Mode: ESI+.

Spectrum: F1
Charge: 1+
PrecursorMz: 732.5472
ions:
  - [57.071, 22]
  - [71.086, 31]
  - [85.102, 26]
  - [87.045, 89, "C4H7O2+"]
  - [89.060, 1000, "C4H9O2+"]
  - [90.064, 45]
  - [133.086, 523, "C6H13O3+"]
  - [134.089, 28]
  - [177.112, 109, "C8H17O4+"]
  - [219.075, 63]
[M+NH4]+ of C36H74O13; a weak lead is CCCCCCCCCCCCOCCOCCOCCOCCOCCOCCOCCOCCOCCOCCOCCOCCO or something close to it. Likely class: Organooxygen compounds. tR 32.8 min.
Chance of each structure for C36H74O13 [M+NH4]+: CCCCCCCCCCCCOCCOCCOCCOCCOCCOCCOCCOCCOCCOCCOCCOCCO, p=52%; something else, p=48%

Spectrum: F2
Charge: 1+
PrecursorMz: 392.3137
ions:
  - [74.097, 17, "C4H12N+"]
  - [80.948, 17]
  - [89.060, 24]
  - [196.980, 15]
  - [218.986, 15]
  - [218.988, 46]
  - [218.992, 18]
  - [218.993, 31]
  - [218.995, 21]
  - [218.996, 10]
  - [236.162, 408, "C12H23NNaO2+"]
  - [237.165, 42]
  - [250.178, 203, "C13H25NNaO2+"]
  - [251.181, 30]
  - [264.193, 15]
  - [281.172, 72]
  - [303.330, 18]
  - [392.313, 1000, "C22H43NNaO3+ (precursor)"]
Best ion formula, uncertain: C22H43NNaO3+. tR 32.2 min.

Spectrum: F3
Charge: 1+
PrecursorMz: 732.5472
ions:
  - [57.071, 248, "C4H9+"]
  - [71.086, 238, "C5H11+"]
  - [73.065, 86, "C4H9O+"]
  - [85.102, 164, "C6H13+"]
  - [87.045, 98, "C4H7O2+"]
  - [89.060, 1000, "C4H9O2+"]
  - [90.064, 33]
  - [99.117, 26]
  - [113.133, 20]
  - [117.091, 58, "C6H13O2+"]
  - [133.086, 364, "C6H13O3+"]
  - [177.112, 65, "C8H17O4+"]
  - [216.976, 33]
  - [216.978, 49]
  - [216.985, 23]
  - [216.986, 34]
  - [216.987, 29]
  - [303.330, 24]
C36H78NO13+; most likely C36H74O13 as [M+NH4]+. No structure assigned. Likely class: Organooxygen compounds. tR 32.1 min.
Chance of each structure for C36H74O13 [M+NH4]+: CCCCCCCCCCCCOCCOCCOCCOCCOCCOCCOCCOCCOCCOCCOCCOCCO, p=30%; something else, p=70%

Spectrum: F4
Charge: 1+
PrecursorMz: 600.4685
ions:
  - [74.097, 22]
  - [87.045, 54, "C4H7O2+"]
  - [89.060, 1000, "C4H9O2+"]
  - [90.064, 155]
  - [133.086, 569, "C6H13O3+"]
  - [134.090, 141]
  - [177.112, 94, "C8H17O4+"]
  - [178.116, 39]
  - [216.972, 26]
  - [216.974, 48]
  - [216.981, 27]
  - [216.982, 28]
  - [303.330, 20]
[M+NH4]+ of C30H62O10; probably Polidocanol, CCCCCCCCCCCCOCCOCCOCCOCCOCCOCCOCCOCCOCCO or a near isomer. Likely class: Organooxygen compounds. tR 33.1 min.
Chance of each structure for C30H62O10 [M+NH4]+: Polidocanol, CCCCCCCCCCCCOCCOCCOCCOCCOCCOCCOCCOCCOCCO, p=82%; something else, p=18%

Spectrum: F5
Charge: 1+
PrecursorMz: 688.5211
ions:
  - [87.045, 91, "C4H7O2+"]
  - [89.060, 1000, "C4H9O2+"]
  - [90.064, 22]
  - [133.086, 537, "C6H13O3+"]
  - [177.112, 113, "C8H17O4+"]
C34H74NO12+; most likely C34H70O12 as [M+NH4]+. No structure assigned. Likely class: Organooxygen compounds. tR 32.9 min.
Chance of each structure for C34H70O12 [M+NH4]+: CCCCCCCCCCCCOCCOCCOCCOCCOCCOCCOCCOCCOCCOCCOCCO, p=36%; CCCCCCCCCCC(C)OCCOCCOCCOCCOCCOCCOCCOCCOCCOCCOCCO (in silico), p=4%; something else, p=60%

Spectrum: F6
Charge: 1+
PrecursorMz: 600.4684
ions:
  - [87.045, 49, "C4H7O2+"]
  - [89.060, 1000, "C4H9O2+"]
  - [90.064, 26]
  - [107.071, 21]
  - [133.086, 617, "C6H13O3+"]
  - [177.112, 133, "C8H17O4+"]
[M+NH4]+ of C30H62O10; probably Polidocanol, CCCCCCCCCCCCOCCOCCOCCOCCOCCOCCOCCOCCOCCO or a near isomer. Likely class: Organooxygen compounds. tR 33.3 min.
Chance of each structure for C30H62O10 [M+NH4]+: Polidocanol, CCCCCCCCCCCCOCCOCCOCCOCCOCCOCCOCCOCCOCCO, p=86%; something else, p=14%

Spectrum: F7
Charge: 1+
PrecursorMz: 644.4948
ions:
  - [57.071, 154, "C4H9+"]
  - [71.086, 183, "C5H11+"]
  - [73.029, 22]
  - [73.065, 75, "C4H9O+"]
  - [74.097, 45]
  - [85.102, 156, "C6H13+"]
  - [87.045, 65, "C4H7O2+"]
  - [89.060, 1000, "C4H9O2+"]
  - [90.064, 21]
  - [97.102, 24]
  - [99.117, 23]
  - [117.091, 36]
  - [133.086, 504, "C6H13O3+"]
  - [177.112, 90, "C8H17O4+"]
  - [216.868, 47]
  - [216.871, 111]
  - [216.872, 43]
  - [216.874, 27]
  - [216.876, 25]
  - [216.877, 30]
  - [216.879, 55]
  - [216.880, 69]
  - [303.329, 44]
[M+NH4]+ of C32H66O11; a weak lead is CCCCCCCCCCCCOCCOCCOCCOCCOCCOCCOCCOCCOCCOCCO or something close to it. Likely class: Organooxygen compounds. tR 32.4 min.
Chance of each structure for C32H66O11 [M+NH4]+: CCCCCCCCCCCCOCCOCCOCCOCCOCCOCCOCCOCCOCCOCCO, p=34%; something else, p=66%

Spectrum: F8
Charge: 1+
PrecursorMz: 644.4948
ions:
  - [87.045, 53, "C4H7O2+"]
  - [89.060, 1000, "C4H9O2+"]
  - [90.064, 21]
  - [107.071, 28]
  - [133.086, 592, "C6H13O3+"]
  - [177.112, 113, "C8H17O4+"]
C32H70NO11+; most likely C32H66O11 as [M+NH4]+. No structure assigned. tR 32.9 min.
Chance of each structure for C32H66O11 [M+NH4]+: CCCCCCCCCCCCOCCOCCOCCOCCOCCOCCOCCOCCOCCOCCO, p=37%; CC(C)CC(C)CC(CC(C)C)OCCOCCOCCOCCOCCOCCOCCOCCOCCOCCO, p=6%; CCCCCCCCCCC(C)OCCOCCOCCOCCOCCOCCOCCOCCOCCOCCO (in silico), p=4%; something else, p=53%

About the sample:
Sample origin: Vipera
Instrument: Q Exactive HF
Preparation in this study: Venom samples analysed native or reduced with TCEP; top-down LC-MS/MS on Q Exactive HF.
Sample metadata: material: venom; treatment: native (not reduced)
Study: Top-down venomics of 12 turkish viper species
